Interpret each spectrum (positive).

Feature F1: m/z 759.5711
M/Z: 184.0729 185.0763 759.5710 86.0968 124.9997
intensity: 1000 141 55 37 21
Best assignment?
[M+H]+ of PC 34:2, C42H80NO8P. What was isolated is the M+1 isotope of that ion. Retention 9.8 min. CE 25.

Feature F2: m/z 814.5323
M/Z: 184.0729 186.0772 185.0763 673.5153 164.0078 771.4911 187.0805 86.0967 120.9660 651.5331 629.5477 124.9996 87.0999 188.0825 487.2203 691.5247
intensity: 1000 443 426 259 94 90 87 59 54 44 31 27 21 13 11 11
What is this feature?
Ion formula probably C45H78NNaO8P+. Class: Glycerophospholipids. The spectrum may be mixed. Retention 9.8 min. CE 25.
Fragment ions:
  m/z 86.0967 C5H12N+
  m/z 164.0078 C2H8NNaO4P+
  m/z 186.0772 C8H12NO4+
  m/z 771.4911 C43H73NaO8P+ (loss of C2H5N)

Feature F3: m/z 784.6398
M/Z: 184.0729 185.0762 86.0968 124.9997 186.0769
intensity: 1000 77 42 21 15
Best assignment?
Likely the lipid SM 40:3;O2 (C45H87N2O6P, [M+H]+). What was isolated is the M+1 isotope of that ion. The spectrum may be mixed. Retention 9.9 min. CE 25.

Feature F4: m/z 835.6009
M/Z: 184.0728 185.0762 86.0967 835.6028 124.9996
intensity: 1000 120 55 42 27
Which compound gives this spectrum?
Likely the lipid PC 40:6 (C48H84NO8P, [M+H]+). What was isolated is the M+1 isotope of that ion. Retention 9.8 min. CE 25.

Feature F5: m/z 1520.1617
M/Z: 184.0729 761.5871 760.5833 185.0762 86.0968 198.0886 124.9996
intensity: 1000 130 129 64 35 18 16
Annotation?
Likely the lipid PC 34:1 (C42H82NO8P, [2M+H]+). Another ion of the same compound would help confirm this. Retention 9.8 min. CE 25.
Fragment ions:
  m/z 184.0729 C5H15NO4P+

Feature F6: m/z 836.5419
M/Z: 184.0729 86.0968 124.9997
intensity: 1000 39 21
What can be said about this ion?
[M+H]+ of C46H78NO10P; a weak lead is CCCCCC1OC1CC=CCC=CCC=CCCCC(=O)OCC(COP(=O)([O-])OCC[N+](C)(C)C)OC(=O)CCCCCCCCc1oc(CCC)c(C)c1C or something close to it. The spectrum may be mixed. Retention 9.8 min. CE 25.
Chance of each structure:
  CCCCCC=CCC=CCC=CCC1OC1CCCC(=O)OCC(COP(=O)([O-])OCC[N+](C)(C)C)OC(=O)CCCCCCCCc1oc(CCC)c(C)c1C as [M+H]+ (19%)
  CCCCCC=CCC1OC1CC=CCC=CCCCC(=O)OCC(COP(=O)([O-])OCC[N+](C)(C)C)OC(=O)CCCCCCCCc1oc(CCC)c(C)c1C as [M+H]+ (8%)
  PC(18:4(6Z,9Z,12Z,15Z)/PGF1alpha), CCC=CCC=CCC=CCC=CCCCCC(=O)OCC(COP(=O)([O-])OCC[N+](C)(C)C)OC(=O)CCCCCCC1C(O)CC(O)C1C=CC(O)CCCCC as [M+H-H2O]+ (7%)
  CCCCCC1OC1CC=CCC=CCC=CCCCC(=O)OCC(COP(=O)([O-])OCC[N+](C)(C)C)OC(=O)CCCCCCCCc1oc(CCC)c(C)c1C as [M+H]+ (4%)
  something else (62%)
Fragment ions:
  m/z 184.0729 C5H15NO4P+

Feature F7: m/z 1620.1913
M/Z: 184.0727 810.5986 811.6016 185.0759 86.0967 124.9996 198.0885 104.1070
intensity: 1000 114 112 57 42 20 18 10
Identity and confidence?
[2M+H]+ of PC 38:4, C46H84NO8P. Another ion of the same compound would help confirm this. Retention 9.8 min. CE 25.
Fragment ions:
  m/z 86.0967 C5H12N+
  m/z 184.0727 C5H15NO4P+

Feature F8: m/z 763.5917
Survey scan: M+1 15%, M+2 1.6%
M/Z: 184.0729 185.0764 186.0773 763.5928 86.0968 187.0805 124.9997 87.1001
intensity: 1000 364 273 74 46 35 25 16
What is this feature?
Ion formula probably C41H84N2O8P+. Retention 9.7 min. CE 25.
Fragment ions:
  m/z 86.0968 C5H12N+
  m/z 184.0729 C5H15NO4P+
  m/z 763.5928 C41H84N2O8P+ (precursor)

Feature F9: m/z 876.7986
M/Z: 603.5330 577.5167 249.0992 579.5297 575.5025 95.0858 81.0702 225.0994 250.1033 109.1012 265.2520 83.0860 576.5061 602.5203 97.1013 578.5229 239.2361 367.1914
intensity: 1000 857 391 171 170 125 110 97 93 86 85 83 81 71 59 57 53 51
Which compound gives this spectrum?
Composition C55H106NO6+; not identified further. Retention 9.8 min. CE 25.

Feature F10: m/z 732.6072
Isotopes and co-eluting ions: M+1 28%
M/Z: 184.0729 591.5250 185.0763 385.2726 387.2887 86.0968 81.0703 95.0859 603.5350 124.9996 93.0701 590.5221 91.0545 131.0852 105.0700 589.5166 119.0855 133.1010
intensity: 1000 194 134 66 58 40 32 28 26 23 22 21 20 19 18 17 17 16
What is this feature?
Composition C41H84N2O6P+; not identified further. What was isolated is the M+1 isotope of that ion. Retention 9.7 min. CE 25.

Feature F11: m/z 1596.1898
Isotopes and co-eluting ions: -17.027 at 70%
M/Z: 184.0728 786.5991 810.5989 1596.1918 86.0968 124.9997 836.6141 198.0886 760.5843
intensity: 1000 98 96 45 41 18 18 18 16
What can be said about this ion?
Ion formula probably C90H169N2O16P2+. Retention 9.8 min. CE 25.
Fragment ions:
  m/z 86.0968 C5H12N+
  m/z 184.0728 C5H15NO4P+
  m/z 1596.1918 C90H169N2O16P2+ (precursor)

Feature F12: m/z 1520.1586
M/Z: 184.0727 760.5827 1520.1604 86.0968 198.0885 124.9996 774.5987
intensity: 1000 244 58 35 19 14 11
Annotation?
Likely the lipid PC 34:1 (C42H82NO8P, [2M+H]+). Another ion of the same compound would help confirm this. Retention 9.7 min. CE 25.
Fragment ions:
  m/z 184.0727 C5H15NO4P+
  m/z 1520.1604 C84H165N2O16P2+ (precursor)

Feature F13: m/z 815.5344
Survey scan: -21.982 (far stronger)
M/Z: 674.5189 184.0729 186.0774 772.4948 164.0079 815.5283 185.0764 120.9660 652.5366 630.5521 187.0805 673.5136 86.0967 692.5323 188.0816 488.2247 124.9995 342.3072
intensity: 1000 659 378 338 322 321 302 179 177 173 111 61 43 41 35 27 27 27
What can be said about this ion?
Ion formula probably C45H78NNaO8P+. What was isolated is the M+1 isotope of that ion. Retention 9.9 min. CE 25.

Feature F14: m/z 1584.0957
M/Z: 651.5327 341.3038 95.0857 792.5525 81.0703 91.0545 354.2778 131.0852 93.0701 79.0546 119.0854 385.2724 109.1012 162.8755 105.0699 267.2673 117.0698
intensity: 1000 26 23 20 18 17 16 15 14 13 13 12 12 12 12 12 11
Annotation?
Composition C90H157N2O16P2+; not identified further. Another ion of the same compound would help confirm this. Much of the strong signal is not assigned to this ion. Retention 9.8 min. CE 25.

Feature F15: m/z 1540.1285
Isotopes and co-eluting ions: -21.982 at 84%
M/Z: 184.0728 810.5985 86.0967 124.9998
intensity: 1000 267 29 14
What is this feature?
[2M+H]+ of PE 38:3, C43H80NO8P. Another ion of the same compound would help confirm this. Retention 9.8 min. CE 25.
Fragment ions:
  m/z 184.0728 C5H15NO4P+

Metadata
Source: Mus musculus
Mass spectrometer: Thermo Q Exactive Plus Orbitrap
Treatment: 24 h fasting, no NAC
Method: positive mode, reversed phase C18
Genotype: wild type
Material: liver
This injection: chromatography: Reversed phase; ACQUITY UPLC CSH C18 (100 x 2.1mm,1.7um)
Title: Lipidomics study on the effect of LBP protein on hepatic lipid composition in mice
